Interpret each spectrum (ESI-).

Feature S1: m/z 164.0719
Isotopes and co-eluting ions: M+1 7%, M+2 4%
strong (>30%): 147.046 [C9H7O2- (NH3 lost)] 164.072 [C9H10NO2- precursor] 72.009 [C2H2NO2- (C7H8 lost)] 66.010 112.130
Assignment: Tentatively Phenylalanine, NC(Cc1ccccc1)C(=O)O or a related isomer (C9H11NO2, [M-H]-). Retention 4.2 min. Energy setting: 77.
Candidates for C9H11NO2 [M-H]-, with the chance of each: Phenylalanine, NC(Cc1ccccc1)C(=O)O 48%; 2-amino-2,3-dihydro-1H-indene-4,6-diol, NC1Cc2cc(O)cc(O)c2C1 3%; something else 49%

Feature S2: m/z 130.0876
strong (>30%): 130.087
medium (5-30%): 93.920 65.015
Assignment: Ion formula C6H12NO2-; adduct and structure open. A better scan would help confirm this. Retention 4.2 min. Energy setting: 77.

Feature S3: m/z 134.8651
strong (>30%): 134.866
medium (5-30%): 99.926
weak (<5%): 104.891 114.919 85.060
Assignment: Likely inorganic or metal-containing ion. The spectrum may be mixed. Retention 4.3 min. Energy setting: 77.

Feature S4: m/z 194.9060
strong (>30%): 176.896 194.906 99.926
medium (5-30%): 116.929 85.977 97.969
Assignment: Likely inorganic or metal-containing ion. Retention 4.2 min. Energy setting: 77.

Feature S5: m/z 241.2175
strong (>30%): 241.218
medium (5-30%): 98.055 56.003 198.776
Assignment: Ion formula C15H29O2-; adduct and structure open. The spectrum may be mixed. Retention 4.3 min. Energy setting: 77.

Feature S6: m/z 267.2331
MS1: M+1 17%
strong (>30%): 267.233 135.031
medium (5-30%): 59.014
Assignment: Tentative composition C17H31O2-. A better scan would help confirm this. Retention 4.1 min. Energy setting: 77.

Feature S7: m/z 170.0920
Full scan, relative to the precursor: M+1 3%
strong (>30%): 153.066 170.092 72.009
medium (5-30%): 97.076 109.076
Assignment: Losses from the precursor: NH3 to 153.066. Retention 4.2 min. Energy setting: 77.

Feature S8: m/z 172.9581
strong (>30%): 154.948 [C2H3O4S2- (H2O lost)]
medium (5-30%): 76.970 [CHO2S- (CH4O3S lost)] 45.013
Assignment: Ion formula C2H5O5S2-; adduct and structure open. A better scan would help confirm this. The spectrum may be mixed. Retention 4.2 min. Energy setting: 77.

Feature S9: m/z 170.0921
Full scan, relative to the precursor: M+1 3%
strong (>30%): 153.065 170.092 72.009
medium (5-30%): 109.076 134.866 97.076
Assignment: Losses from the precursor: NH3 to 153.065. Retention 4.1 min. Energy setting: 77.

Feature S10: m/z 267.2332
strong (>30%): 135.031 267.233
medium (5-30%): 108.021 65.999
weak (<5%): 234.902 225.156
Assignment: Tentative composition C17H31O2-. Much of the strong signal is not assigned to this ion. The spectrum may be mixed. Retention 4.2 min. Energy setting: 77.

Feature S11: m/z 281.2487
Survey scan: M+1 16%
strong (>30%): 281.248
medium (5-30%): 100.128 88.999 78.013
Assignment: Ion formula C18H33O2-; adduct and structure open. Retention 4.2 min. Energy setting: 77.

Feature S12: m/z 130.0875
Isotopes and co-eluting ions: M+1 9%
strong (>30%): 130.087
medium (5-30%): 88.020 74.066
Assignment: Ion formula C6H12NO2-; adduct and structure open. A better scan would help confirm this. Retention 4.1 min. Energy setting: 77.

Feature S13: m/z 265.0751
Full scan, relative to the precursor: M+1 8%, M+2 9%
strong (>30%): 59.014 [C2H3O2-]
medium (5-30%): 96.960 [HO4S-] 85.030 [C4H5O2-] 120.997 [C3H5O3S-]
Assignment: Ion formula C10H17O6S-; adduct and structure open. A better scan would help confirm this. Retention 4.1 min. Energy setting: 77.

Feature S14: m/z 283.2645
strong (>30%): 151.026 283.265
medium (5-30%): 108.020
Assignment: Ion formula C18H35O2-; adduct and structure open. A better scan would help confirm this. Much of the strong signal is not assigned to this ion. The spectrum may be mixed. Retention 4.2 min. Energy setting: 77.

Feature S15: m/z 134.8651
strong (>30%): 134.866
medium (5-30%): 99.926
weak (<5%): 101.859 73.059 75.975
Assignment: Likely inorganic or metal-containing ion. The spectrum may be mixed. Retention 4.2 min. Energy setting: 77.

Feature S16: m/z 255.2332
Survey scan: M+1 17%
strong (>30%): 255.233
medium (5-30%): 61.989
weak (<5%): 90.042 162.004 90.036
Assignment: Ion formula C16H31O2-; adduct and structure open. Retention 4.2 min. Energy setting: 77.

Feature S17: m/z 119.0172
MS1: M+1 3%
strong (>30%): 119.017 [C4H7O2S- precursor] 76.970 [CHO2S- (C3H6 lost)]
medium (5-30%): 60.975 [CHOS- (C3H6O lost)] 59.967 101.007 [C4H5OS- (H2O lost)] 102.946 49.031
Assignment: Tentative composition C4H7O2S-. Likely class: Sulfonyls. Retention 4.1 min. Energy setting: 77.

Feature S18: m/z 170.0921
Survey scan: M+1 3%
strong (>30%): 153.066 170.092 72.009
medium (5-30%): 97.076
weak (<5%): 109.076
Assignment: Losses from the precursor: NH3 to 153.066. Retention 4.3 min. Energy setting: 77.

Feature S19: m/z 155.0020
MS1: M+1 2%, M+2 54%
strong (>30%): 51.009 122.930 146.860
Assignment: Tentative composition C3H7O5S-. Retention 4.1 min. Energy setting: 77.

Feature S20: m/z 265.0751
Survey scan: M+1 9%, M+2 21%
strong (>30%): 59.014 [C2H3O2-]
medium (5-30%): 96.960 [HO4S-] 86.943
Assignment: Tentative composition C10H17O6S-. Retention 4.2 min. Energy setting: 77.

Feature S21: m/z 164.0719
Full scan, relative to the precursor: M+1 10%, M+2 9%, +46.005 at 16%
strong (>30%): 147.046 [C9H7O2- (NH3 lost)] 72.009 [C2H2NO2- (C7H8 lost)] 106.144 59.947 47.017
Assignment: Tentatively Phenylalanine, NC(Cc1ccccc1)C(=O)O or a related isomer (C9H11NO2, [M-H]-). Retention 4.2 min. Energy setting: 77.
Candidates for C9H11NO2 [M-H]-, with the chance of each: Phenylalanine, NC(Cc1ccccc1)C(=O)O 48%; something else 52%

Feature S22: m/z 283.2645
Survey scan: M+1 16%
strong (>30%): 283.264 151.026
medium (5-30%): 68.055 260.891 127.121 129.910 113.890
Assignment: Tentative composition C18H35O2-. Retention 4.1 min. Energy setting: 77.

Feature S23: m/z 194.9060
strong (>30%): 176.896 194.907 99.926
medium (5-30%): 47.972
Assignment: Likely inorganic or metal-containing ion. A better scan would help confirm this. Retention 4.2 min. Energy setting: 77.

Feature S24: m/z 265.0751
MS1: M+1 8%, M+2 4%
strong (>30%): 59.014 [C2H3O2-]
medium (5-30%): 96.960 [HO4S-] 79.958 100.073
Assignment: Ion formula C10H17O6S-; adduct and structure open. A better scan would help confirm this. Retention 4.1 min. Energy setting: 77.

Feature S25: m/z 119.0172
strong (>30%): 119.017 [C4H7O2S- precursor] 76.970 [CHO2S- (C3H6 lost)]
medium (5-30%): 60.975 [CHOS- (C3H6O lost)]
Assignment: Tentative composition C4H7O2S-. Retention 4.2 min. Energy setting: 77.

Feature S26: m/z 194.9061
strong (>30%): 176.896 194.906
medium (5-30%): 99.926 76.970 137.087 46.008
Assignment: Likely inorganic or metal-containing ion. Retention 4.1 min. Energy setting: 77.

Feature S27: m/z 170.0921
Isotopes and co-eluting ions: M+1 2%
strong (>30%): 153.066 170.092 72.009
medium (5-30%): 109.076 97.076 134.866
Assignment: Losses from the precursor: NH3 to 153.066. Retention 4.2 min. Energy setting: 77.

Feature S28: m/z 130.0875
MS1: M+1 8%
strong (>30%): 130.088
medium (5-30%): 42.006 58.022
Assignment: Ion formula C6H12NO2-; adduct and structure open. A better scan would help confirm this. Retention 4.3 min. Energy setting: 77.

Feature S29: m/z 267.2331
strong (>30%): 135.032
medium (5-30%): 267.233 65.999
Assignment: Tentative composition C17H31O2-. Much of the strong signal is not assigned to this ion. The spectrum may be mixed. Retention 4.2 min. Energy setting: 77.

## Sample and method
MS platform: Thermo Orbitrap Exploris 240
Sample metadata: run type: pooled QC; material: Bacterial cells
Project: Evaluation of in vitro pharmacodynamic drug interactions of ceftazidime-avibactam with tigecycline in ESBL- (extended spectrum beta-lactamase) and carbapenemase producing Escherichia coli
